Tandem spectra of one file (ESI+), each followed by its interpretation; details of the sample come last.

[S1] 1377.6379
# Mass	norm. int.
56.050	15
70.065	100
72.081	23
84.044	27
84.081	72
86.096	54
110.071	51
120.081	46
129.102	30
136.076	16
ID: By mass alone: 136.076 C8H10NO+, 129.102 C6H13N2O+, 110.071 C5H8N3+, 86.096 C5H12N+, 84.081 C5H10N+, 84.044 C4H6NO+, 72.081 C4H10N+, 70.065 C4H8N+, 56.050 C3H6N+. No confident formula. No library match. RT = 338 s

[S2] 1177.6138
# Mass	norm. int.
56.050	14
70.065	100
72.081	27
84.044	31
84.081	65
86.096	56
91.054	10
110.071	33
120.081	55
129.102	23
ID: By mass alone: 129.102 C6H13N2O+, 110.071 C5H8N3+, 91.054 C7H7+, 86.096 C5H12N+, 84.081 C5H10N+, 84.044 C4H6NO+, 72.081 C4H10N+, 70.065 C4H8N+, 56.050 C3H6N+. No confident formula. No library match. RT = 339 s

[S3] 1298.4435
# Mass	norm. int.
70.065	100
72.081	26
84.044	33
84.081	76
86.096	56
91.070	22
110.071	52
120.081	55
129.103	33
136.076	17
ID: By mass alone: 136.076 C8H10NO+, 129.103 C6H13N2O+, 110.071 C5H8N3+, 86.096 C5H12N+, 84.081 C5H10N+, 84.044 C4H6NO+, 72.081 C4H10N+, 70.065 C4H8N+. No confident formula. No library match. RT = 339 s

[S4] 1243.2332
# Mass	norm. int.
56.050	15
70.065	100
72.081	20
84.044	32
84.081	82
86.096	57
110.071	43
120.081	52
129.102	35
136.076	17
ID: By mass alone: 136.076 C8H10NO+, 129.102 C6H13N2O+, 110.071 C5H8N3+, 86.096 C5H12N+, 84.081 C5H10N+, 84.044 C4H6NO+, 72.081 C4H10N+, 70.065 C4H8N+, 56.050 C3H6N+. No confident formula. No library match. RT = 340 s

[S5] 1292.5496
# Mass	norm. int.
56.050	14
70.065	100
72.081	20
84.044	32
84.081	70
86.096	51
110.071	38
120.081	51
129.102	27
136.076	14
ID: By mass alone: 136.076 C8H10NO+, 129.102 C6H13N2O+, 110.071 C5H8N3+, 86.096 C5H12N+, 84.081 C5H10N+, 84.044 C4H6NO+, 72.081 C4H10N+, 70.065 C4H8N+, 56.050 C3H6N+. No confident formula. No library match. RT = 341 s

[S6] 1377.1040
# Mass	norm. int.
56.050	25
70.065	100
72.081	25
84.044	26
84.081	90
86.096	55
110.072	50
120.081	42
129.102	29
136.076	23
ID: By mass alone: 136.076 C8H10NO+, 129.102 C6H13N2O+, 110.072 C5H8N3+, 86.096 C5H12N+, 84.081 C5H10N+, 84.044 C4H6NO+, 72.081 C4H10N+, 70.065 C4H8N+, 56.050 C3H6N+. No confident formula. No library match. RT = 342 s

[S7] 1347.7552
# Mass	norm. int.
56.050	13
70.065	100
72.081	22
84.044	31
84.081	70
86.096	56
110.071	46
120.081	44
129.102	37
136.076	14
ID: By mass alone: 136.076 C8H10NO+, 129.102 C6H13N2O+, 110.071 C5H8N3+, 86.096 C5H12N+, 84.081 C5H10N+, 84.044 C4H6NO+, 72.081 C4H10N+, 70.065 C4H8N+, 56.050 C3H6N+. No confident formula. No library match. RT = 344 s

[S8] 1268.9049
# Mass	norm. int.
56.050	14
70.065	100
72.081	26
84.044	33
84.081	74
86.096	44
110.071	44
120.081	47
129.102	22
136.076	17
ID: By mass alone: 136.076 C8H10NO+, 129.102 C6H13N2O+, 110.071 C5H8N3+, 86.096 C5H12N+, 84.081 C5H10N+, 84.044 C4H6NO+, 72.081 C4H10N+, 70.065 C4H8N+, 56.050 C3H6N+. No confident formula. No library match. RT = 348 s

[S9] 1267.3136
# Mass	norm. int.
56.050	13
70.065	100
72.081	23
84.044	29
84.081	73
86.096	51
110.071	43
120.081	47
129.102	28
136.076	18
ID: By mass alone: 129.102 C6H13N2O+, 110.071 C5H8N3+, 86.096 C5H12N+, 84.081 C5H10N+, 84.044 C4H6NO+, 72.081 C4H10N+, 70.065 C4H8N+, 56.050 C3H6N+. No confident formula. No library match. RT = 360 s

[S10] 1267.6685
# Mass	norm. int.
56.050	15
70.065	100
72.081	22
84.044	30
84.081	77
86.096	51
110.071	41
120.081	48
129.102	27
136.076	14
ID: By mass alone: 136.076 C8H10NO+, 129.102 C6H13N2O+, 110.071 C5H8N3+, 86.096 C5H12N+, 84.081 C5H10N+, 84.044 C4H6NO+, 72.081 C4H10N+, 70.065 C4H8N+, 56.050 C3H6N+. No confident formula. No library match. RT = 361 s

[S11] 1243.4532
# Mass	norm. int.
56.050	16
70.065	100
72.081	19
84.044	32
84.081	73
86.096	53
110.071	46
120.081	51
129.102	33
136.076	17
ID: By mass alone: 136.076 C8H10NO+, 129.102 C6H13N2O+, 110.071 C5H8N3+, 86.096 C5H12N+, 84.081 C5H10N+, 84.044 C4H6NO+, 72.081 C4H10N+, 70.065 C4H8N+, 56.050 C3H6N+. No confident formula. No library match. RT = 374 s

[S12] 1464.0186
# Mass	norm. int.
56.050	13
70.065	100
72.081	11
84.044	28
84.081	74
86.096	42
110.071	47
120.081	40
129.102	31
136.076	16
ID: By mass alone: 136.076 C8H10NO+, 129.102 C6H13N2O+, 110.071 C5H8N3+, 86.096 C5H12N+, 84.081 C5H10N+, 84.044 C4H6NO+, 72.081 C4H10N+, 70.065 C4H8N+, 56.050 C3H6N+. No confident formula. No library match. RT = 394 s

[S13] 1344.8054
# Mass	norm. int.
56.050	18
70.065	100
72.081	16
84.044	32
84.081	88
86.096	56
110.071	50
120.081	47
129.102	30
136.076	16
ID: By mass alone: 136.076 C8H10NO+, 129.102 C6H13N2O+, 110.071 C5H8N3+, 86.096 C5H12N+, 84.081 C5H10N+, 84.044 C4H6NO+, 72.081 C4H10N+, 70.065 C4H8N+, 56.050 C3H6N+. No confident formula. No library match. RT = 402 s

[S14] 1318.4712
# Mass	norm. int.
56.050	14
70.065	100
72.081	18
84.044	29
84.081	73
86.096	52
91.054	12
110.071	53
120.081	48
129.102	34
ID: By mass alone: 129.102 C6H13N2O+, 110.071 C5H8N3+, 91.054 C7H7+, 86.096 C5H12N+, 84.081 C5H10N+, 84.044 C4H6NO+, 72.081 C4H10N+, 70.065 C4H8N+, 56.050 C3H6N+. No confident formula. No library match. RT = 408 s

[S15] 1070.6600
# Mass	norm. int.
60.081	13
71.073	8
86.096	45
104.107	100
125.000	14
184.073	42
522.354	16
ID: By mass alone: 104.107 C5H14NO+, 86.096 C5H12N+, 60.081 C3H10N+. No confident formula. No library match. RT = 464 s

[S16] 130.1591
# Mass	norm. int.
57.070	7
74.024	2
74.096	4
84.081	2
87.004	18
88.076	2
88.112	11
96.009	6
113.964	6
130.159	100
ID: Composition C8H20N+; not identified further. RT = 498 s

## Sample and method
Sample origin: Mus musculus
Instrument: Q Exactive
Study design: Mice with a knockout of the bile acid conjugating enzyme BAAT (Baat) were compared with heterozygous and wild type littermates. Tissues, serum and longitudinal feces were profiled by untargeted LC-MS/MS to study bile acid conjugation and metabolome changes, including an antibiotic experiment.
Extract: 70% methanol
Material: blood serum
Project: BAAT knockout mouse metabolome
Tags: Mouse, bile acid, BAAT
Accession: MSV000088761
